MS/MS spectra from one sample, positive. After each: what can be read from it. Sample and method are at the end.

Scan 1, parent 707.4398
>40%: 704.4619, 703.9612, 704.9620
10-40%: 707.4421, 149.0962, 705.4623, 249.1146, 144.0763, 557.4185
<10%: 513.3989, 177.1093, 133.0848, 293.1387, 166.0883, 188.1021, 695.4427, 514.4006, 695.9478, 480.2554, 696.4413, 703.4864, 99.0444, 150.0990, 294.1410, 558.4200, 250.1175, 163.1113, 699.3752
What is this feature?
Low-mass fragments fit 149.0962 C10H13O+, 144.0763 C5H10N3O2+, 99.0444 C5H7O2+. RT 12.7 min.

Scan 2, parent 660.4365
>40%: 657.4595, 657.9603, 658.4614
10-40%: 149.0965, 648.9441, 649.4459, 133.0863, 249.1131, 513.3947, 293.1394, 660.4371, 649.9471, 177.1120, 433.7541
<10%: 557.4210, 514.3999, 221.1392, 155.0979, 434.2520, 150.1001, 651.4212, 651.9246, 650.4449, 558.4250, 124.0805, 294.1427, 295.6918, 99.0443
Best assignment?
Low-mass fragments fit 149.0965 C10H13O+. RT 12.7 min.

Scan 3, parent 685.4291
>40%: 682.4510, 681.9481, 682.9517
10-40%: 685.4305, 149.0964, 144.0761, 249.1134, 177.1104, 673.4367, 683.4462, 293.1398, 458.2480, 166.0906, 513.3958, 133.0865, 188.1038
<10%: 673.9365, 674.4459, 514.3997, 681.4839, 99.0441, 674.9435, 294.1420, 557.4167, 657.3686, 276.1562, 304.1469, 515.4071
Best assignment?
Low-mass fragments fit 149.0964 C10H13O+, 144.0761 C5H10N3O2+. RT 12.7 min.

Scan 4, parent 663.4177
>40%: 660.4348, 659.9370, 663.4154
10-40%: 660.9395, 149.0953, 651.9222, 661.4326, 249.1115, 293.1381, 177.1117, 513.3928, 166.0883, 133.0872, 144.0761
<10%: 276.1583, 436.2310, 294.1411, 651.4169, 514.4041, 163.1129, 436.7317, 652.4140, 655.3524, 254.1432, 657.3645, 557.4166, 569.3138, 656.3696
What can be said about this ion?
Low-mass fragments fit 144.0761 C5H10N3O2+. RT 12.7 min.

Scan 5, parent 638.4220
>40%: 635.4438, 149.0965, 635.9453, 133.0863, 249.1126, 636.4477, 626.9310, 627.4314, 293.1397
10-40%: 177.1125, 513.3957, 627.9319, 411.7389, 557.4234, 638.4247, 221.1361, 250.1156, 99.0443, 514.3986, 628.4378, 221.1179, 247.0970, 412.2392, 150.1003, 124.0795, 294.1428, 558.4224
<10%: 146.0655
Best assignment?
Low-mass fragments fit 149.0965 C10H13O+, 99.0443 C5H7O2+. RT 12.7 min.

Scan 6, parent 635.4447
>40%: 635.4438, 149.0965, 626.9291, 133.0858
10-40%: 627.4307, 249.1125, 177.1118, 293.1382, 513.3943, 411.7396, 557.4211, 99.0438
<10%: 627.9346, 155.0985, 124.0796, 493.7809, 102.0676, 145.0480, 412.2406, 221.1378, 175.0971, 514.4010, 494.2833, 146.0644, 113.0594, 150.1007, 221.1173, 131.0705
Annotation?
Low-mass fragments fit 149.0965 C10H13O+, 131.0705 C6H11O3+. RT 12.8 min.

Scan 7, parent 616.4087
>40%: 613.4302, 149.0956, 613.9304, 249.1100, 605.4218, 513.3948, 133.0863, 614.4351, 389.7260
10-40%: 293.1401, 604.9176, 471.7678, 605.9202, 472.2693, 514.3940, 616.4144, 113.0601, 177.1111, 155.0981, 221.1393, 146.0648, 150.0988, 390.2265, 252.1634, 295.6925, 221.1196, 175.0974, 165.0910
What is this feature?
Low-mass fragments fit 113.0601 C6H9O2+. RT 12.8 min.

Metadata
Sample origin: Homo sapiens
MS platform: maXis
Study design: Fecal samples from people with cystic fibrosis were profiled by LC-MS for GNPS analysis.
Clinical group: cystic fibrosis
Material: feces
Title: CF Fecal study
Keywords: cystic fibrosis, fecal
Accession: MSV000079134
